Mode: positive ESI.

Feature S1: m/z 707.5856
ms2 = {70.0644: (119, "C4H8N+"), 95.0847: (52, "C7H11+"), 115.0858: (1000, "C5H11N2O+"), 116.0701: (205, "C5H10NO2+"), 133.0969: (91, "C5H13N2O2+"), 377.3157: (66, "C23H41N2O2+"), 378.3001: (91, "C23H40NO3+"), 565.4803: (60, "C35H65O5+"), 705.5642: 61, 707.5911: (690, "precursor")}
Interpretation: Ion C42H79N2O6+, likely [M+H]+ of C42H78N2O6; structure open. (p = 0.86). RT 1254 s.

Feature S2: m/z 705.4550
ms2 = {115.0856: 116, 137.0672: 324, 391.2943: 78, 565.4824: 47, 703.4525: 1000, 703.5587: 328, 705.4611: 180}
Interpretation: Tentative composition C42H64NaO7+. What was isolated is the M+2 isotope of that ion. (p = 0.68). RT 1208 s.

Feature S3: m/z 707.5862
ms2 = {70.0644: (182, "C4H8N+"), 95.0838: 52, 115.0858: (1000, "C5H11N2O+"), 116.0695: (223, "C5H10NO2+"), 116.0893: 90, 133.0963: (77, "C5H13N2O2+"), 159.0757: (65, "C6H11N2O3+"), 378.2981: (112, "C23H40NO3+"), 395.3267: (65, "C23H43N2O3+"), 707.5914: (618, "precursor")}
Interpretation: Ion C42H79N2O6+, likely [M+H]+ of C42H78N2O6; structure open. (p = 0.87). RT 1324 s.

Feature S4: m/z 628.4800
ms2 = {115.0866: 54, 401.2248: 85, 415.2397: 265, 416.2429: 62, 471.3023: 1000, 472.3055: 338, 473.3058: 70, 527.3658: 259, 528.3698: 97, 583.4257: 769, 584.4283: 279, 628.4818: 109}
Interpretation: Losses from the precursor: C2H7N to 583.4257. Low-mass fragments fit 115.0866 C5H11N2O+. No formula scored well. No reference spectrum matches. RT 1261 s.

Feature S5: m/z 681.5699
ms2 = {70.0645: (192, "C4H8N+"), 115.0859: (1000, "C5H11N2O+"), 116.0699: (214, "C5H10NO2+"), 116.0881: 57, 133.0965: (79, "C5H13N2O2+"), 141.0656: 22, 159.0761: (59, "C6H11N2O3+"), 237.2213: 34, 333.2906: (45, "C21H37N2O+"), 351.3001: (75, "C21H39N2O2+"), 352.2843: (162, "C21H38NO3+"), 353.2891: 34, 369.3108: (53, "C21H41N2O3+"), 681.5771: (477, "precursor")}
Interpretation: Tentatively CCCCCCCCCCCCCC(CC(=O)NC(CCCN)C(=O)O)OC(=O)CC(O)CCCCCCCC1CC1CCCCCC or a related isomer (C40H76N2O6, [M+H]+). Likely class: Carboxylic acids and derivatives. (p = 0.53). RT 1299 s.
Possible structures for C40H76N2O6 [M+H]+ (probability): 30% CCCCCCCCCCCCCC(CC(=O)NC(CCCN)C(=O)O)OC(=O)C(O)CCCCCCCCC1CC1CCCCCC | 30% CCCCCCCCCCCCCC(CC(=O)NC(CCCN)C(=O)O)OC(=O)CC(O)CCCCCCCC1CC1CCCCCC | 40% something else

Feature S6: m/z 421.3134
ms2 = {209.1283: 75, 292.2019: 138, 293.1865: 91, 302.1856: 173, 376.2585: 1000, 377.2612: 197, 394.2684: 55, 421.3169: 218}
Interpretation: Losses from the precursor: C2H7N to 376.2585. Formula candidates: C23H41N4O3+ 0.29. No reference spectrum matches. RT 1311 s.

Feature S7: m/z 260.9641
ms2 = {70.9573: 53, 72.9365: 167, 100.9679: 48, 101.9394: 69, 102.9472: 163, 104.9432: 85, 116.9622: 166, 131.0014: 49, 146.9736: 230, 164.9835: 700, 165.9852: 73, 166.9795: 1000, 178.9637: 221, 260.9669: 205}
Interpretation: Reads as inorganic or metal-containing ion. (p = 0.80). RT 1405 s.

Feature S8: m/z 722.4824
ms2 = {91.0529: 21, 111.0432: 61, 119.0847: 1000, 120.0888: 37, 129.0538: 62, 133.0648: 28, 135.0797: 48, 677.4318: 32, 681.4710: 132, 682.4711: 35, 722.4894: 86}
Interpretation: Low-mass fragments fit 119.0847 C9H11+. Formula candidates: C46H64N3O4+ 0.08. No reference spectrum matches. RT 1205 s.

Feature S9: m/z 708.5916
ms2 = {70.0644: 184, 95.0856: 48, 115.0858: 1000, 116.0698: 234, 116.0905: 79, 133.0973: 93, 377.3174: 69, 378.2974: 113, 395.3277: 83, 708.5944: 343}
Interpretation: Ion C42H79N2O6+, likely [M+H]+ of C42H78N2O6; structure open. What was isolated is the M+1 isotope of that ion. (p = 0.78). RT 1251 s.

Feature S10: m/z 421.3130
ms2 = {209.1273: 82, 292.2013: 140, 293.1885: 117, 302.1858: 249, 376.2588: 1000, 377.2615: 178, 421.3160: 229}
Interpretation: Losses from the precursor: C2H7N to 376.2588. Formula candidates: C23H41N4O3+ 0.29. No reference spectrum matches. RT 1235 s.

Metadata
Source: Burkholderia
Instrument: impact
Preparation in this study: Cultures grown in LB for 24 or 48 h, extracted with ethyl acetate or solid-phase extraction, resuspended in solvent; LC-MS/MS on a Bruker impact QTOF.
Run details: extract: ethyl acetate; strain: Burkholderia cenocepacia K56-2; time: 48 h; genotype: wild type; medium: LB
Dataset: Burkholderia trimethoprim LB
Keywords: Burkholderia, Trimethoprim
